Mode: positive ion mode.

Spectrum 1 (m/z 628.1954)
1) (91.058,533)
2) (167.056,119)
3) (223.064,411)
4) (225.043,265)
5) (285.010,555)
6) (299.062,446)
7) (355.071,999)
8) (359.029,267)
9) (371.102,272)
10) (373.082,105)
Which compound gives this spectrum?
Reads as siloxane background ion. Confidence 0.95. tR 8.7 min.

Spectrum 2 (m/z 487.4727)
1) (81.070,829) = C6H9+
2) (83.086,566) = C6H11+
3) (95.086,999) = C7H11+
4) (97.101,818) = C7H13+
5) (109.101,668) = C8H13+
6) (111.117,415) = C8H15+
7) (123.117,344) = C9H15+
8) (137.133,175) = C10H17+
9) (415.430,358) = C30H55+ loss of H8O4
10) (433.441,730) = C30H57O+ loss of 3 H2O
Identity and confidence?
[M+H]+ of C30H62O4; a weak lead is triacontane-1,3,27,29-tetrol, CC(O)CC(O)CCCCCCCCCCCCCCCCCCCCCCCC(O)CCO or something close to it. Likely class: Fatty Acyls. Confidence 0.51. tR 8.7 min.
Candidates for C30H62O4 [M+H]+, with the chance of each: 0.14 triacontane-1,3,27,29-tetrol, CC(O)CC(O)CCCCCCCCCCCCCCCCCCCCCCCC(O)CCO | 0.86 none of these

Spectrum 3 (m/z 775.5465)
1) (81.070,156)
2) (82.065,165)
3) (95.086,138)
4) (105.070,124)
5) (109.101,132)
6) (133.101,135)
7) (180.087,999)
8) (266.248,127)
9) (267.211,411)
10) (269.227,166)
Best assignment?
Fragments with one fitting formula: 133.101 C10H13+, 109.101 C8H13+, 105.070 C8H9+, 95.086 C7H11+, 82.065 C5H8N+, 81.070 C6H9+. tR 8.8 min.

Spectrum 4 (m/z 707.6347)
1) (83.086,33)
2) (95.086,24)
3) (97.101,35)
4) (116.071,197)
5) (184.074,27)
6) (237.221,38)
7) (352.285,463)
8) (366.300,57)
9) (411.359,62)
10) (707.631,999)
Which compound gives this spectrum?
Fragments with one fitting formula: 116.071 C5H10NO2+, 97.101 C7H13+, 95.086 C7H11+, 83.086 C6H11+. tR 8.8 min.

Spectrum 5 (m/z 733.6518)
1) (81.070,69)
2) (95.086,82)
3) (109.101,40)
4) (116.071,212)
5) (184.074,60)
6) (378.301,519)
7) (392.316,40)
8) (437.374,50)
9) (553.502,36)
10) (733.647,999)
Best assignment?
Fragments with one fitting formula: 116.071 C5H10NO2+, 109.101 C8H13+, 95.086 C7H11+, 81.070 C6H9+. tR 8.8 min.

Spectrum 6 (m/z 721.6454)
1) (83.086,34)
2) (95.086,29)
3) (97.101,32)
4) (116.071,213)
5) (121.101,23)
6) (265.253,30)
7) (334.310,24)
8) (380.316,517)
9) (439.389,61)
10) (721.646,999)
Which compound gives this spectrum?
Fragments with one fitting formula: 116.071 C5H10NO2+, 97.101 C7H13+, 95.086 C7H11+, 83.086 C6H11+. Tentative formulas, best first: C44H85N2O5+ (100% of fragment height). tR 8.8 min.

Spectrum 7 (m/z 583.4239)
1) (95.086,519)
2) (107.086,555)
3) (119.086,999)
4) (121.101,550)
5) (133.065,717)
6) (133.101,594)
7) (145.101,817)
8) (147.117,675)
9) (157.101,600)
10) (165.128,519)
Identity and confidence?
Fragments with one fitting formula: 165.128 C11H17O+, 157.101 C12H13+, 147.117 C11H15+, 145.101 C11H13+, 133.101 C10H13+, 121.101 C9H13+, 119.086 C9H11+, 107.086 C8H11+, 95.086 C7H11+. Tentative formulas, best first: C33H59O8+ (100% of fragment height). tR 8.8 min.

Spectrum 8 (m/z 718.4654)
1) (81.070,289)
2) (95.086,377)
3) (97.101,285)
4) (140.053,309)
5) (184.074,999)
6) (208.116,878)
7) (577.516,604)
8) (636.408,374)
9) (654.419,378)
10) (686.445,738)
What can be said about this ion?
Fragments with one fitting formula: 97.101 C7H13+, 95.086 C7H11+, 81.070 C6H9+. tR 8.8 min.

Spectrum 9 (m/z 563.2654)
1) (406.215,29)
2) (420.231,45)
3) (421.239,103)
4) (461.193,33)
5) (476.220,112) = C30H28N4O2+•
6) (477.266,35)
7) (488.222,38)
8) (503.244,579) = C32H31N4O2+ loss of C2H4O2
9) (535.271,999) = C33H35N4O3+ loss of CO
10) (563.266,709) = C34H35N4O4+ precursor
What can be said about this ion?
Tentative composition C34H35N4O4+. Confidence 0.82. tR 9.0 min.
Candidates for C34H34N4O4 [M+H]+, with the chance of each: 0.17 C=CC1=C(C)c2cc3[nH]c(cc4nc(cc5[nH]c(cc1n2)c(C)c5CCC(=O)O)C(CCOC=O)=C4C)c(C)c3C=C | 0.83 none of these

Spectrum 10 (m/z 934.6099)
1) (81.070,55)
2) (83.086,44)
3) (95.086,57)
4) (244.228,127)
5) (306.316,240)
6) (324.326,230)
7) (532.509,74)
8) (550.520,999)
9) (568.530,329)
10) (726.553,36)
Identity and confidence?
Fragments with one fitting formula: 95.086 C7H11+, 81.070 C6H9+. tR 9.0 min.

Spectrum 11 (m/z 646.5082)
1) (83.086,117) = C6H11+
2) (95.086,123) = C7H11+
3) (97.101,112) = C7H13+
4) (121.101,117) = C9H13+
5) (124.006,868) = C2H6NO3S+
6) (135.117,119) = C10H15+
7) (360.257,566) = C19H38NO3S+
8) (378.268,999) = C19H40NO4S+
9) (610.488,205) = C36H68NO4S+ loss of 2 H2O
10) (628.497,420) = C36H70NO5S+ loss of H2O
Annotation?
C36H72NO6S+; most likely C36H71NO6S as [M+H]+. No structure assigned. Confidence 0.82. tR 9.1 min.
Candidates for C36H71NO6S [M+H]+, with the chance of each: 0.15 CC(C)CCCCCCCCCCCC=CC(O)C(CS(=O)(=O)O)NC(=O)CC(O)CCCCCCCCCCCC(C)C (in silico) | 0.05 CCCCCCCCCCCCCCC=CC(O)C(CS(=O)(=O)O)NC(=O)C(O)CCCCCCCCCCCCCCC | 0.80 none of these

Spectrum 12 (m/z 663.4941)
1) (234.149,71) = C14H20NO2+
2) (252.160,46) = C14H22NO3+
3) (286.180,453) = C18H24NO2+
4) (303.207,782) = C18H27N2O2+
5) (304.191,999) = C18H26NO3+
6) (321.218,449) = C18H29N2O3+
7) (367.223,171) = C19H31N2O5+
8) (585.463,189) = C36H61N2O4+ loss of C2H6O3
9) (613.459,238) = C37H61N2O5+ loss of CH6O2
10) (631.469,680) = C37H63N2O6+ loss of CH4O
What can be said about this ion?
Tentative composition C38H67N2O7+. Confidence 0.82. tR 9.1 min.

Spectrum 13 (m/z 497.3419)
1) (93.070,150) = C7H9+
2) (95.086,142) = C7H11+
3) (105.070,171) = C8H9+
4) (107.086,133) = C8H11+
5) (119.086,268) = C9H11+
6) (133.065,999) = C9H9O+
7) (133.101,157) = C10H13+
8) (145.101,168) = C11H13+
9) (157.101,184) = C12H13+
10) (203.143,397) = C14H19O+
Annotation?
[M+H]+ of C35H44O2; a weak lead is CC(C=O)=CC=CC(C)=CC=CC(C)=CC=CC=C(C)C=CC=C(C)C=CC1=C(C)C(=O)CCC1(C)C or something close to it. Confidence 0.52. tR 9.1 min.
Candidates, with the chance of each: 0.26 CC(C=O)=CC=CC(C)=CC=CC(C)=CC=CC=C(C)C=CC=C(C)C=CC1=C(C)C(=O)CCC1(C)C as [M+H]+ | 0.05 CC(C=CC=C(C)C=CC(=O)C(C)(C)O)=CC=CC=C(C)C=CC=C(C)C=CC1=C(C)C(=O)CCC1(C)C as [M+H-H2O]+ | 0.05 CC(=O)C=CC=CC(C)=CC=CC(C)=CC=CC=C(C)C=CC=C(C)C=CC1=C(C)C(=O)CCC1(C)C as [M+H]+ (in silico) | 0.64 none of these

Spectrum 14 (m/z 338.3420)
1) (81.070,278) = C6H9+
2) (83.086,477) = C6H11+
3) (95.086,316) = C7H11+
4) (97.101,460) = C7H13+
5) (109.101,214) = C8H13+
6) (111.117,248) = C8H15+
7) (135.117,267) = C10H15+
8) (303.305,308) = C22H39+ loss of H2O + NH3
9) (321.316,394) = C22H41O+ loss of NH3
10) (338.342,999) = C22H44NO+ precursor
Identity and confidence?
C22H44NO+; most likely C22H43NO as [M+H]+. No structure assigned. Confidence 0.98. tR 9.1 min.

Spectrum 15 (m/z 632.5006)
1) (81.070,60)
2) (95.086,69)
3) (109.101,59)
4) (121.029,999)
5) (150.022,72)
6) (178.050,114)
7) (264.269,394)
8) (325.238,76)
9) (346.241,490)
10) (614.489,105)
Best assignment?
Precursor loses H2O to 614.489. Fragments with one fitting formula: 109.101 C8H13+, 95.086 C7H11+, 81.070 C6H9+. tR 9.1 min.

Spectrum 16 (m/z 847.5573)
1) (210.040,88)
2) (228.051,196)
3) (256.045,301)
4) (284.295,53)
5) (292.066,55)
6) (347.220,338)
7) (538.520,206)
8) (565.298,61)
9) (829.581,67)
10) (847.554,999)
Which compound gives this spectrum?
Unknown. tR 9.2 min.

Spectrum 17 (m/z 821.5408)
1) (81.070,152) = C6H9+
2) (95.086,215) = C7H11+
3) (165.128,245) = C11H17O+
4) (184.074,216) = C9H12O4+•
5) (191.143,138) = C13H19O+
6) (261.220,146) = C18H29O+
7) (289.216,999) = C19H29O2+
8) (339.290,474) = C21H39O3+
9) (363.254,204) = C22H35O4+
10) (645.510,484) = C40H69O6+ loss of C6H8O6
Which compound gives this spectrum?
Tentative composition C46H77O12+. Confidence 0.82. tR 9.2 min.

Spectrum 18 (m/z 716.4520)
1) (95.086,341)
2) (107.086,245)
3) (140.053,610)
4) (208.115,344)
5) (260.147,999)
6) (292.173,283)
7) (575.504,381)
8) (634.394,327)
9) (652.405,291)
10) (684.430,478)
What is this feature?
Fragments with one fitting formula: 107.086 C8H11+, 95.086 C7H11+. tR 9.3 min.

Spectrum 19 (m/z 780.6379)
1) (100.076,35) = C5H10NO+
2) (118.086,220) = C5H12NO2+
3) (236.149,47) = C10H22NO5+
4) (252.144,696) = C10H22NO6+
5) (436.377,36) = C27H50NO3+
6) (454.390,67) = C27H52NO4+
7) (498.379,277) = C28H52NO6+
8) (516.389,473) = C28H54NO7+
9) (600.573,35) = C40H74NO2+ loss of C6H12O6
10) (780.636,999) = C46H86NO8+ precursor
Identity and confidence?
Tentative composition C46H86NO8+. Confidence 0.62. tR 9.3 min.

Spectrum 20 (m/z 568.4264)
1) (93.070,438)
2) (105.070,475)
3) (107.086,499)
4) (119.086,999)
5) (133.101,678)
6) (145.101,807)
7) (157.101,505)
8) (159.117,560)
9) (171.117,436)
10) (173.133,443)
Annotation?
Fragments with one fitting formula: 173.133 C13H17+, 171.117 C13H15+, 159.117 C12H15+, 157.101 C12H13+, 145.101 C11H13+, 133.101 C10H13+, 119.086 C9H11+, 107.086 C8H11+, 105.070 C8H9+, 93.070 C7H9+. Tentative formulas, best first: C38H54N3O+ (100% of fragment height). tR 9.3 min.

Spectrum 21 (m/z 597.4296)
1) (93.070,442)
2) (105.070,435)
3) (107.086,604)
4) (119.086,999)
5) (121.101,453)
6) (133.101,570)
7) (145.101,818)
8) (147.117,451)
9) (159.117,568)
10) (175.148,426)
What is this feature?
Tentative formulas, best first: C41H57O3+ (100% of fragment height); C34H62O6P+ (100% of fragment height). Top candidate: [M+H]+ of C41H56O3. If C41H57O3+: main product ions: 175.148 C13H19+, 159.117 C12H15+, 147.117 C11H15+, 145.101 C11H13+, 133.101 C10H13+, 121.101 C9H13+, 119.086 C9H11+, 107.086 C8H11+, 105.070 C8H9+, 93.070 C7H9+. tR 9.3 min.

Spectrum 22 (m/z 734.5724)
1) (184.073,254) = C5H15NO4P+
2) (252.269,79) = C17H34N+
3) (264.269,323) = C18H34N+
4) (265.253,115) = C18H33O+
5) (272.259,67) = C16H34NO2+
6) (282.279,679) = C18H36NO+
7) (300.290,202) = C18H38NO2+
8) (536.503,181) = C34H66NO3+ loss of C6H15O5P
9) (554.515,999) = C34H68NO4+ loss of C6H13O4P
10) (572.526,273) = C34H70NO5+ loss of C6H11O3P
Which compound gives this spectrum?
Tentative composition C40H81NO8P+. A better scan would help confirm this. Confidence 0.81. tR 9.3 min.

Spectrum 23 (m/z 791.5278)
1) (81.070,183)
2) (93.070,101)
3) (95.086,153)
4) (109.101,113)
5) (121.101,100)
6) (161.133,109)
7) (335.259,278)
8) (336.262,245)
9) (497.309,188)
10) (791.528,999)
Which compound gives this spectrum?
Fragments with one fitting formula: 161.133 C12H17+, 121.101 C9H13+, 109.101 C8H13+, 95.086 C7H11+, 93.070 C7H9+, 81.070 C6H9+. tR 9.3 min.

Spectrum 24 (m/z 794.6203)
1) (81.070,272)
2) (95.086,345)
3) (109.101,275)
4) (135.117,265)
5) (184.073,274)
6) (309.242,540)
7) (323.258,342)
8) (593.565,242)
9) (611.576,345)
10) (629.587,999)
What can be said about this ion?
Fragments with one fitting formula: 135.117 C10H15+, 109.101 C8H13+, 95.086 C7H11+, 81.070 C6H9+. tR 9.4 min.

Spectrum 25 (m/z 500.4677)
1) (81.070,110) = C6H9+
2) (95.086,121) = C7H11+
3) (109.101,77) = C8H13+
4) (238.253,275) = C16H32N+
5) (244.227,110) = C14H30NO2+
6) (256.264,285) = C16H34NO+
7) (266.284,124) = C18H36N+
8) (284.295,122) = C18H38NO+
9) (464.447,102) = C30H58NO2+ loss of 2 H2O
10) (482.457,999) = C30H60NO3+ loss of H2O
Identity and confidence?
A weak lead: Cer 30:0;O3, C30H61NO4, [M+H]+. Confidence 0.55. tR 9.4 min.

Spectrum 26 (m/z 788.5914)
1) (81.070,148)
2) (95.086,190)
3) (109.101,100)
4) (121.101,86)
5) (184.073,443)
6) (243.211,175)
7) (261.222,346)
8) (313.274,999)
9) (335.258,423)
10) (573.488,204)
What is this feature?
Fragments with one fitting formula: 121.101 C9H13+, 109.101 C8H13+, 95.086 C7H11+, 81.070 C6H9+. tR 9.4 min.

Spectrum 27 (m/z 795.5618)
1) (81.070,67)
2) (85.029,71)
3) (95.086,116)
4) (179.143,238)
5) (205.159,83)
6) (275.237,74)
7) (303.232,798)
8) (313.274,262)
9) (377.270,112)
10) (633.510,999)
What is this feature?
Precursor loses C6H10O5 to 633.510. Fragments with one fitting formula: 95.086 C7H11+, 85.029 C4H5O2+, 81.070 C6H9+. tR 9.5 min.

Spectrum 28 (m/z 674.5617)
1) (81.070,104) = C6H9+
2) (83.086,67) = C6H11+
3) (95.086,132) = C7H11+
4) (228.233,259) = C14H30NO+
5) (266.285,217) = C18H36N+
6) (284.295,375) = C18H38NO+
7) (339.290,94) = C21H39O3+
8) (494.494,999) = C32H64NO2+ loss of C6H12O6
9) (512.504,225) = C32H66NO3+ loss of C6H10O5
10) (533.457,68)
Which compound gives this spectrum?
Likely the lipid HexCer 32:0;O2 (C38H75NO8, [M+H]+). Confidence 0.75. tR 9.6 min.

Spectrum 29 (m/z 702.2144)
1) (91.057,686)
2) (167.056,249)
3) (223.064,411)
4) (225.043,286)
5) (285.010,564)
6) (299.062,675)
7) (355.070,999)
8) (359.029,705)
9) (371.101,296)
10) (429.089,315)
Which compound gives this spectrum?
Reads as siloxane background ion. Confidence 0.95. tR 9.6 min.

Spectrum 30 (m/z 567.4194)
1) (95.086,238) = C7H11+
2) (105.070,260) = C8H9+
3) (107.086,235) = C8H11+
4) (119.086,435) = C9H11+
5) (133.065,999) = C9H9O+
6) (145.101,357) = C11H13+
7) (157.101,339) = C12H13+
8) (171.117,230) = C13H15+
9) (203.143,410) = C14H19O+
10) (209.133,235) = C16H17+
Which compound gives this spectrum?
[M+H]+ of C40H54O2; a weak lead is 4'-hydroxyechinenone, CC(C=CC=C(C)C=CC1=C(C)C(=O)CCC1(C)C)=CC=CC=C(C)C=CC=C(C)C=CC1=C(C)C(O)CCC1(C)C or something close to it. Confidence 0.51. tR 9.6 min.
Candidates for C40H54O2 [M+H]+, with the chance of each: 0.17 3'-Hydroxyechinenone, CC(C=CC=C(C)C=CC1=C(C)CC(O)CC1(C)C)=CC=CC=C(C)C=CC=C(C)C=CC1=C(C)C(=O)CCC1(C)C | 0.10 4'-hydroxyechinenone, CC(C=CC=C(C)C=CC1=C(C)C(=O)CCC1(C)C)=CC=CC=C(C)C=CC=C(C)C=CC1=C(C)C(O)CCC1(C)C | 0.04 CC(C=CC=C(C)C=CC1=C(C)C(=O)CCC1(C)C)=CC=CC=C(C)C=CC=C(C)C=CC1=C(C)CCC(O)C1(C)C | 0.69 none of these

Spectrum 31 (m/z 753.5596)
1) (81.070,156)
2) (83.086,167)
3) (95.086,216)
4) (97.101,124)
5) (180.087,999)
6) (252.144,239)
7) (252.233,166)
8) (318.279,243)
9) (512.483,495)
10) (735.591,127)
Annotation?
Fragments with one fitting formula: 97.101 C7H13+, 95.086 C7H11+, 83.086 C6H11+, 81.070 C6H9+. tR 9.6 min.

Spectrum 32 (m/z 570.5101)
1) (84.045,102) = C4H6NO+
2) (102.055,73) = C4H8NO2+
3) (110.060,117) = C6H8NO+
4) (114.055,74) = C5H8NO2+
5) (256.264,80) = C16H34NO+
6) (278.248,276) = C18H32NO+
7) (296.259,999) = C18H34NO2+
8) (314.269,165) = C18H36NO3+
9) (534.488,334) = C34H64NO3+ loss of 2 H2O
10) (552.499,331) = C34H66NO4+ loss of H2O
Annotation?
A weak lead: Cer 34:1;O4, C34H67NO5, [M+H]+. Confidence 0.82. tR 9.7 min.

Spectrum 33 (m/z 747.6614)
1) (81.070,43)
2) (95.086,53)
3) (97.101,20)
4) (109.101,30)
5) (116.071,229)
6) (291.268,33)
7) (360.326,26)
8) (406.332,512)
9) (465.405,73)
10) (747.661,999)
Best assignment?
Fragments with one fitting formula: 116.071 C5H10NO2+, 109.101 C8H13+, 95.086 C7H11+, 81.070 C6H9+. Tentative formulas, best first: C46H87N2O5+ (100% of fragment height). tR 9.7 min.

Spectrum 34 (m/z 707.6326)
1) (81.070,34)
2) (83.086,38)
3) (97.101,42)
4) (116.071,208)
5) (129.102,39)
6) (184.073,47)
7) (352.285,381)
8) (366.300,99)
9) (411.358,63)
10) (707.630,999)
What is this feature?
Fragments with one fitting formula: 116.071 C5H10NO2+, 97.101 C7H13+, 83.086 C6H11+, 81.070 C6H9+. Tentative formulas, best first: C43H83N2O5+ (93% of fragment height). tR 9.8 min.

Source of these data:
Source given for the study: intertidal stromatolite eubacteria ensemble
MS platform: Q Exactive
Preparation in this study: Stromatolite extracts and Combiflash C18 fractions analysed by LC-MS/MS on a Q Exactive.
Flag: 7
Setting: intertidal pool
Material: stromatolite
Dataset: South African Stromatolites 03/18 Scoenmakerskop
